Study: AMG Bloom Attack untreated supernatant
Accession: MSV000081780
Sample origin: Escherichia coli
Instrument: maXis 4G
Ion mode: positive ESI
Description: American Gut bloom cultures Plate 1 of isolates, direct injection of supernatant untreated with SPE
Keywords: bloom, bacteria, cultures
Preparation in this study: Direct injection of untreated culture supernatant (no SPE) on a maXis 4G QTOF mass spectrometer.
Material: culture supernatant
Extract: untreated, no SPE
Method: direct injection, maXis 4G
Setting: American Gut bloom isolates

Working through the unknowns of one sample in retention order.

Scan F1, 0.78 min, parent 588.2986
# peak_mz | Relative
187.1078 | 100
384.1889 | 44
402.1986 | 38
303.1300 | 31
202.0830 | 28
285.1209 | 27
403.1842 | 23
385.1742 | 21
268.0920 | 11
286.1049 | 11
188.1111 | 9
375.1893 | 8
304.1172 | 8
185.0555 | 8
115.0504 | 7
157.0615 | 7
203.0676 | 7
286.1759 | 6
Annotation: C24H42N7O10+; most likely C24H41N7O10 as [M+H]+. No structure assigned. Likely class: Carboxylic acids and derivatives.
Peaks:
115.0504 = C4H7N2O2+
157.0615 = C6H9N2O3+
185.0555 = C7H9N2O4+
187.1078 = C8H15N2O3+
268.0920 = C11H14N3O5+
402.1986 = C16H28N5O7+

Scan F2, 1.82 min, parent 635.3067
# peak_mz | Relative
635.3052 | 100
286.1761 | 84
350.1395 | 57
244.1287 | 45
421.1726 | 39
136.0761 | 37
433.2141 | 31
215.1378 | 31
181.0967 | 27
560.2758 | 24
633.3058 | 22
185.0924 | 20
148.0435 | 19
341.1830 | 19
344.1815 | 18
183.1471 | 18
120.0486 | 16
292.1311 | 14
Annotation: Losses from the precursor: C2H5NO2 to 560.2758. By mass alone: 136.0761 C8H10NO+. Possible markers: 136.0761 (tyrosine immonium).

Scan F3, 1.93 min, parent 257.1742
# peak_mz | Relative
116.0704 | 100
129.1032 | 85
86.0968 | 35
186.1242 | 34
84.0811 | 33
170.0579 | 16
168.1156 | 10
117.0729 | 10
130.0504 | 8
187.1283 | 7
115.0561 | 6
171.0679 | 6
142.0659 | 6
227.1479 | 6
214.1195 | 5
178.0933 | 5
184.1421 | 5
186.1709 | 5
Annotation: By mass alone: 86.0968 C5H12N+, 84.0811 C5H10N+. Possible markers: 86.0968 (leucine or isoleucine immonium), 84.0811 (lysine or pipecolate immonium).

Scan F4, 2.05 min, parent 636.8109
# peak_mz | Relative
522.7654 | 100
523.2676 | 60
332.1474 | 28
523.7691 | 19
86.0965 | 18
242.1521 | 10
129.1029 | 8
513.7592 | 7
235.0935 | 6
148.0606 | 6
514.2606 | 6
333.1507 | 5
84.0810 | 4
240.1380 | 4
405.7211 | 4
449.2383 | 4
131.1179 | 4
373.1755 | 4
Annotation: By mass alone: 129.1029 C6H13N2O+, 86.0965 C5H12N+. Possible markers: 86.0965 (leucine or isoleucine immonium).

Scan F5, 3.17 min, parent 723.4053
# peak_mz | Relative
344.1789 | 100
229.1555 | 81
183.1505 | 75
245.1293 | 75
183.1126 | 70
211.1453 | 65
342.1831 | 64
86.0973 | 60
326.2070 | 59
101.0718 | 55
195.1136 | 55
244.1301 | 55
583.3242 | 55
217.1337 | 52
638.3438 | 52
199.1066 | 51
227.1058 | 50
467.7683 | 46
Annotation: By mass alone: 101.0718 C4H9N2O+, 86.0973 C5H12N+. Possible markers: 86.0973 (leucine or isoleucine immonium).

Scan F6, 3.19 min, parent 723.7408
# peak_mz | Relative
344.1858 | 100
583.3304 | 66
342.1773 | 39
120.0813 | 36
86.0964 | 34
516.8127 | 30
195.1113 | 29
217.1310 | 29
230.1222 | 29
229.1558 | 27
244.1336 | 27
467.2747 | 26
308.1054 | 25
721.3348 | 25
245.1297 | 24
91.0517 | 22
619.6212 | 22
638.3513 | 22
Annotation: By mass alone: 120.0813 C8H10N+, 86.0964 C5H12N+. Possible markers: 120.0813 (phenylalanine immonium), 86.0964 (leucine or isoleucine immonium).

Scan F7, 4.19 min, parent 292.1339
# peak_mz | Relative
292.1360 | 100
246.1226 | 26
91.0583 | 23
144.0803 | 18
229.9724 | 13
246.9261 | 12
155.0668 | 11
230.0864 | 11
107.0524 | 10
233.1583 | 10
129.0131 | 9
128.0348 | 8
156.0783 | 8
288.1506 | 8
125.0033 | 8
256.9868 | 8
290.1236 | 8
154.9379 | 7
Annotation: By mass alone: 144.0803 C10H10N+, 128.0348 C5H6NO3+.

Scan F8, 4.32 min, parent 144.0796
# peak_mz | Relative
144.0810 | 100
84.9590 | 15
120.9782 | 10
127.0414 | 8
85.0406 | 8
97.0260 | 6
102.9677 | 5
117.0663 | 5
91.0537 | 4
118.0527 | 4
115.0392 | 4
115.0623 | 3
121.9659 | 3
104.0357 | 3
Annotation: By mass alone: 115.0392 C5H7O3+, 91.0537 C7H7+, 85.0406 C3H5N2O+. Possible markers: 91.0537 (benzyl or tropylium).
